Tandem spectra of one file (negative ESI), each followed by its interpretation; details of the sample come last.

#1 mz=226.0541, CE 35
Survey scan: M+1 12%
Large:
57.0334 [C3H5O-] 141.0006 [C6H5O2S- (C4H7NO lost)] 156.0117 [C6H6NO2S- (C4H6O lost)] 226.0541 [C10H12NO3S- (precursor)]
Small:
92.0494 [C6H6N-] 93.0335 [C6H5O-] 172.0508 199.0620
Best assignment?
Tentatively N-(3-oxobutyl)benzenesulfonamide, CC(=O)CCNS(=O)(=O)c1ccccc1 (C10H13NO3S, [M-H]-). Class: Benzene and substituted derivatives. Estimated probability 0.54. Elutes at 24.5 min.
Candidates for C10H13NO3S [M-H]-, with the chance of each: N-(3-oxobutyl)benzenesulfonamide, CC(=O)CCNS(=O)(=O)c1ccccc1 54%; CC(C=O)CNS(=O)(=O)c1ccccc1 (in silico) 3%; something else 43%

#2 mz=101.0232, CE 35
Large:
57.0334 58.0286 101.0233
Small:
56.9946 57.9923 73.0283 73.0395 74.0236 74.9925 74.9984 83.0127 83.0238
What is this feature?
Composition C4H5O3-; not identified further. The spectrum may be mixed. Elutes at 24.6 min.

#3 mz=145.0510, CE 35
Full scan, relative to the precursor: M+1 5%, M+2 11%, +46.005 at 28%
Large:
118.0400 [C6H4N3- (HCN lost)] 145.0510 [C7H5N4- (precursor)]
Small:
65.0133 [C3HN2- (C4H4N2 lost)] 65.9973 77.0134 [C4HN2- (C3H4N2 lost)] 78.9176 90.0085 [C4N3- (C3H5N lost)] 91.0290 [C5H3N2- (C2H2N2 lost)] 92.0242 [C4H2N3- (C3H3N lost)] 104.0243 105.0320 119.0239
What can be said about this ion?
Likely formula C7H6N4 ([M-H]-, ion C7H5N4-). Estimated probability 0.78. Elutes at 24.6 min.

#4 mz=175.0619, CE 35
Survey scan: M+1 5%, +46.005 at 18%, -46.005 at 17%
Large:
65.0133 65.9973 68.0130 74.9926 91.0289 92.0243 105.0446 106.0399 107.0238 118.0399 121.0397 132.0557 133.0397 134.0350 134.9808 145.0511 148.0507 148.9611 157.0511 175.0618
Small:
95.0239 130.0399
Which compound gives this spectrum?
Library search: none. Ranked ion formulas (unconfirmed): C8H7N4O- (86% of fragment height). Under C8H7N4O-: fragment formulas: 157.0511 C8H5N4-, 148.0507 C7H6N3O-, 145.0511 C7H5N4-, 134.0350 C6H4N3O-, 133.0397 C7H5N2O-, 132.0557 C7H6N3-, 130.0399 C7H4N3-, 121.0397 C6H5N2O-, 118.0399 C6H4N3-, 107.0238 C5H3N2O-, 106.0399 C5H4N3-, 105.0446 C6H5N2-, 95.0239 C4H3N2O-, 92.0243 C4H2N3-, 91.0289 C5H3N2-, 68.0130 C3H2NO-, 65.9973 C3NO-, 65.0133 C3HN2-. Losses from the precursor: H2O to 157.0511, HCN to 148.0507, CH2O to 145.0511, HNCO to 132.0557. Elutes at 24.5 min.

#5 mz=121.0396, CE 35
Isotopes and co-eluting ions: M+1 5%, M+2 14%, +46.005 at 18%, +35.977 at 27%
Large:
65.0133 [C3HN2- (C3H4O lost)] 65.9973 [C3NO- (C3H5N lost)] 91.0289 [C5H3N2- (CH2O lost)] 94.0286 [C5H4NO- (HCN lost)] 94.9918 121.0396 [C6H5N2O- (precursor)]
Small:
66.0085 66.0337 [C4H4N- (C2HNO lost)] 67.0289 [C3H3N2- (C3H2O lost)] 68.0130 [C3H2NO- (C3H3N lost)] 79.0290 [C4H3N2- (C2H2O lost)] 80.0129 [C4H2NO- (C2H3N lost)] 82.0160 92.0241 92.9933 93.0082 [C4HN2O- (C2H4 lost)] 93.0334 93.0446 [C5H5N2- (CO lost)] 94.0397 95.0238 [C4H3N2O- (C2H2 lost)] 103.0289 106.0161
Which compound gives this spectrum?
Ion formula probably C6H5N2O-. Possibly formed in the source. Estimated probability 0.83. Elutes at 24.5 min.

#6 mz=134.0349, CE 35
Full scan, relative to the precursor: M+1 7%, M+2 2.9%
Large:
65.0133 [C3HN2- (C3H3NO lost)] 65.9973 [C3NO- (C3H4N2 lost)] 91.0290 [C5H3N2- (HNCO lost)] 92.0243 [C4H2N3- (C2H2O lost)] 107.0240 [C5H3N2O- (HCN lost)] 134.0350 [C6H4N3O- (precursor)]
Small:
58.8872 59.0125 64.0054 64.0180 [C4H2N- (C2H2N2O lost)] 66.0336 [C4H4N- (C2N2O lost)] 67.0289 [C3H3N2- (C3HNO lost)] 68.0130 [C3H2NO- (C3H2N2 lost)] 74.9926 75.9934 78.0336 [C5H4N- (CN2O lost)] 79.0289 [C4H3N2- (C2HNO lost)] 90.0086 [C4N3- (C2H4O lost)] 92.0130 93.0084 [C4HN2O- (C2H3N lost)] 93.0445 106.0400 [C5H4N3- (CO lost)]
What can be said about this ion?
Ion formula probably C6H4N3O-. Possibly formed in the source. Estimated probability 0.76. Elutes at 24.4 min.

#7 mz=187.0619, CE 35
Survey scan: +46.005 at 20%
Large:
65.0134 [C3HN2-] 65.9974 [C3NO-] 91.0291 [C5H3N2- (C4H4N2O lost)] 119.0241 130.0401 [C7H4N3- (C2H3NO lost)] 133.0398 [C7H5N2O- (C2H2N2 lost)] 146.0352 [C7H4N3O- (C2H3N lost)] 160.0509 [C8H6N3O- (HCN lost)] 187.0619 [C9H7N4O- (precursor)]
Small:
89.0133 105.0446 [C6H5N2- (C3H2N2O lost)] 106.0399 [C5H4N3- (C4H3NO lost)] 107.0239 [C5H3N2O- (C4H4N2 lost)] 118.0399 [C6H4N3- (C3H3NO lost)] 121.0509 [C5H5N4- (C4H2O lost)] 132.0558 [C7H6N3- (C2HNO lost)] 134.0349 [C6H4N3O- (C3H3N lost)] 142.0401 144.0557 [C8H6N3- (HNCO lost)] 145.0511 [C7H5N4- (C2H2O lost)] 147.0429 157.0512 [C8H5N4- (CH2O lost)]
What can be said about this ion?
Ion formula probably C9H7N4O-. Possibly formed in the source. Estimated probability 0.74. Elutes at 24.5 min.

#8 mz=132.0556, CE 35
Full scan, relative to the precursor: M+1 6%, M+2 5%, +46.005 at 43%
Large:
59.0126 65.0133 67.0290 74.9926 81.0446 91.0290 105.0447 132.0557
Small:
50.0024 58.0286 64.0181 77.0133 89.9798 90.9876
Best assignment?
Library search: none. Ranked ion formulas (unconfirmed): C7H6N3- (65% of fragment height). If right, neutral C7H7N3, [M-H]-. Under C7H6N3-: assigned ions: 105.0447 C6H5N2-, 91.0290 C5H3N2-, 77.0133 C4HN2-, 67.0290 C3H3N2-, 65.0133 C3HN2-, 64.0181 C4H2N-, 50.0024 C3N-. Losses from the precursor: HCN to 105.0447. Elutes at 24.6 min.

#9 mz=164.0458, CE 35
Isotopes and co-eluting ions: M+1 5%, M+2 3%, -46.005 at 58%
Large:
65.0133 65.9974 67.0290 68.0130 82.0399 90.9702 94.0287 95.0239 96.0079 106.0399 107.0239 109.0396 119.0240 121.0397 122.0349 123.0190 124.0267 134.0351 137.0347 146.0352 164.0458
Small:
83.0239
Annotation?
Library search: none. No formula scored well. Losses from the precursor: HCN to 137.0347, CH2O to 134.0351, HNCO to 121.0397, CH3NO to 119.0240. By mass alone: 83.0239 C3H3N2O-, 68.0130 C3H2NO-, 67.0290 C3H3N2-. Elutes at 24.5 min.

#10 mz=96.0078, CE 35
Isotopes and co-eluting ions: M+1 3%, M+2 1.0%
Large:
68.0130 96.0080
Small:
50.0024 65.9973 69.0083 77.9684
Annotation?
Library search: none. No formula scored well. Losses from the precursor: CO to 68.0130, CH2O2 to 50.0024. By mass alone: 68.0130 C3H2NO-. Elutes at 24.4 min.

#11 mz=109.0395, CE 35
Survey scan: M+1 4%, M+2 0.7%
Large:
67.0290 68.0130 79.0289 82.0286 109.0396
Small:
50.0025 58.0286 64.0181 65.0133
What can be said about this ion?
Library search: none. No formula scored well. Losses from the precursor: HCN to 82.0286, CH2O to 79.0289, C2H2O to 67.0290. By mass alone: 68.0130 C3H2NO-, 67.0290 C3H3N2-. Elutes at 24.6 min.

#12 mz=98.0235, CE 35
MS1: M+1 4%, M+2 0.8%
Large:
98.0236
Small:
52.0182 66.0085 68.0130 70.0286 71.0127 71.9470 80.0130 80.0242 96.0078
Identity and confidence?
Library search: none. No formula scored well. Losses from the precursor: H2O to 80.0130, CO to 70.0286, CH2O to 68.0130, CH2O2 to 52.0182. By mass alone: 71.0127 C3H3O2-, 70.0286 C3H4NO-, 68.0130 C3H2NO-, 52.0182 C3H2N-. Elutes at 24.5 min.

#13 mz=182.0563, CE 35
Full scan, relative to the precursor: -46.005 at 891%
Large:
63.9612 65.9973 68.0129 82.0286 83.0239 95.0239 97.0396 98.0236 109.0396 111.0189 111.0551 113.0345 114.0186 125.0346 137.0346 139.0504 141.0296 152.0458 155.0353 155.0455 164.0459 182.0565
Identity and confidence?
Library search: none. No formula scored well. Losses from the precursor: HNCO to 139.0504, CH3NO to 137.0346. By mass alone: 114.0186 C4H4NO3-, 111.0551 C5H7N2O-, 98.0236 C4H4NO2-, 97.0396 C4H5N2O-, 83.0239 C3H3N2O-, 68.0129 C3H2NO-. Elutes at 24.6 min.

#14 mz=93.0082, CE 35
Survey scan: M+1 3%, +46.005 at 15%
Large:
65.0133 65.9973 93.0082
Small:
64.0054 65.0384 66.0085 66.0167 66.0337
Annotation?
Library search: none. No formula scored well. Losses from the precursor: HCN to 65.9973, CO to 65.0133. Elutes at 24.5 min.

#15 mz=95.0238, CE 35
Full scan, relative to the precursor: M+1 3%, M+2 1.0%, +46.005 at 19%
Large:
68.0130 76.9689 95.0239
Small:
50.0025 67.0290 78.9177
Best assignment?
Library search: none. No formula scored well. Losses from the precursor: HCN to 68.0130. By mass alone: 68.0130 C3H2NO-, 67.0290 C3H3N2-. Elutes at 24.6 min.

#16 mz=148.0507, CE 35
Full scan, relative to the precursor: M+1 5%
Large:
65.0133 [C3HN2- (C4H5NO lost)] 65.9974 [C3NO- (C4H6N2 lost)] 67.0289 [C3H3N2- (C4H3NO lost)] 74.9926 106.0398 [C5H4N3- (C2H2O lost)] 118.0400 [C6H4N3- (CH2O lost)] 121.0396 [C6H5N2O- (HCN lost)] 148.0507 [C7H6N3O- (precursor)]
Small:
64.0181 [C4H2N- (C3H4N2O lost)] 68.0130 [C3H2NO- (C4H4N2 lost)] 77.0132 [C4HN2- (C3H5NO lost)] 79.0289 [C4H3N2- (C3H3NO lost)] 80.9155 81.0446 [C4H5N2- (C3HNO lost)] 82.0287 [C4H4NO- (C3H2N2 lost)] 91.0289 [C5H3N2- (C2H3NO lost)] 94.0286 [C5H4NO- (C2H2N2 lost)] 105.0446 [C6H5N2- (HNCO lost)] 107.0240 [C5H3N2O- (C2H3N lost)] 108.0316 120.0557 [C6H6N3- (CO lost)] 146.0971
Identity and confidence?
Ion formula probably C7H6N3O-. Possibly formed in the source. Estimated probability 0.77. Elutes at 24.5 min.

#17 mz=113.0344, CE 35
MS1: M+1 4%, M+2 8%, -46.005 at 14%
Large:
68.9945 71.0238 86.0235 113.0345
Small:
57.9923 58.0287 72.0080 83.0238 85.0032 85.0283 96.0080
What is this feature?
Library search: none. No formula scored well. Losses from the precursor: HCN to 86.0235, CH2O to 83.0238, C2H2O to 71.0238. By mass alone: 96.0080 C4H2NO2-, 86.0235 C3H4NO2-, 83.0238 C3H3N2O-, 72.0080 C2H2NO2-, 71.0238 C2H3N2O-, 58.0287 C2H4NO-. Elutes at 24.6 min.

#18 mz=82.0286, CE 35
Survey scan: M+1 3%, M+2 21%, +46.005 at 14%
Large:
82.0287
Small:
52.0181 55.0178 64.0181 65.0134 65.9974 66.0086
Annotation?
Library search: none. No formula scored well. Losses from the precursor: H2O to 64.0181, HCN to 55.0178. By mass alone: 55.0178 C3H3O-, 52.0181 C3H2N-. Elutes at 24.4 min.

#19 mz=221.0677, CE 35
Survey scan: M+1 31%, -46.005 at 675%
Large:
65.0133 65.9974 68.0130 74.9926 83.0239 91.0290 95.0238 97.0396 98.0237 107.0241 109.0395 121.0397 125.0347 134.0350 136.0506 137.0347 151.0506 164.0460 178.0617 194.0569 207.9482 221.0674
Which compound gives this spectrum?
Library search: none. No formula scored well. Losses from the precursor: HNCO to 178.0617. By mass alone: 98.0237 C4H4NO2-, 97.0396 C4H5N2O-, 83.0239 C3H3N2O-, 68.0130 C3H2NO-. Elutes at 24.5 min.

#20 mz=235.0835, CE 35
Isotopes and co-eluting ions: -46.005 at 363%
Large:
65.9974 [C3NO-] 68.0130 [C3H2NO-] 95.0240 [C4H3N2O-] 98.0234 [C4H4NO2-] 109.0395 [C5H5N2O-] 121.0397 [C6H5N2O-] 122.0345 [C5H4N3O-] 125.0345 [C5H5N2O2-] 137.0346 [C6H5N2O2- (C4H6N2O lost)] 148.0502 [C7H6N3O- (C3H5NO2 lost)] 151.0502 [C7H7N2O2- (C3H4N2O lost)] 164.0457 [C7H6N3O2- (C3H5NO lost)] 177.0913 178.0616 [C8H8N3O2- (C2H3NO lost)] 192.0773 [C9H10N3O2- (HNCO lost)] 206.9516 208.0357 208.0722 [C9H10N3O3- (HCN lost)] 208.9487 217.0735 220.1467 235.0833 [C10H11N4O3- (precursor)]
Identity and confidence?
Ion formula probably C10H11N4O3-. Estimated probability 0.84. Elutes at 24.5 min.

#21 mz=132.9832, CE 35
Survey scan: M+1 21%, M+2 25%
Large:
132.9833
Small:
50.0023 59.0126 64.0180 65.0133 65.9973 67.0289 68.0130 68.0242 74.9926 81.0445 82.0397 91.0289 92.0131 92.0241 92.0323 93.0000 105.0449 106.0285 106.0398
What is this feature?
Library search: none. No formula scored well. By mass alone: 68.0130 C3H2NO-, 59.0126 C2H3O2-. Elutes at 24.4 min.

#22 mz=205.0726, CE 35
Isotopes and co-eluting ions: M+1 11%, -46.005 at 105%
Large:
65.0134 [C3HN2-] 65.9973 [C3NO-] 67.0290 [C3H3N2-] 68.0130 [C3H2NO-] 95.0239 [C4H3N2O-] 106.0400 [C5H4N3- (C4H5NO2 lost)] 107.0239 [C5H3N2O- (C4H6N2O lost)] 109.0397 [C5H5N2O- (C4H4N2O lost)] 110.0236 [C5H4NO2- (C4H5N3 lost)] 111.0190 [C4H3N2O2- (C5H6N2 lost)] 119.0241 121.0397 [C6H5N2O- (C3H4N2O lost)] 134.0351 [C6H4N3O- (C3H5NO lost)] 135.0555 [C7H7N2O- (C2H2N2O lost)] 136.0506 [C6H6N3O- (C3H3NO lost)] 137.0347 [C6H5N2O2- (C3H4N2 lost)] 148.0507 [C7H6N3O- (C2H3NO lost)] 160.0510 [C8H6N3O- (CH3NO lost)] 162.0666 [C8H8N3O- (HNCO lost)] 164.0461 [C7H6N3O2- (C2H3N lost)] 178.0615 [C8H8N3O2- (HCN lost)] 205.0726 [C9H9N4O2- (precursor)]
Identity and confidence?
Ion formula probably C9H9N4O2-. This ion alone may not settle the call. Estimated probability 0.66. Elutes at 24.6 min.

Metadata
Mass spectrometer: Q Exactive
Preparation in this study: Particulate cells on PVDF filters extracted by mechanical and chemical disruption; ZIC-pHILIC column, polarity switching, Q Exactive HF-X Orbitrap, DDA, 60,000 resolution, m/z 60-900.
This injection: run type: standard; material: standard mix of compounds in water; method: HILIC negative mode DDA; chromatography: HILIC; SeQuant ZIC- pHILIC (150 x 2.1mm,5um); sample source: Standards
Title: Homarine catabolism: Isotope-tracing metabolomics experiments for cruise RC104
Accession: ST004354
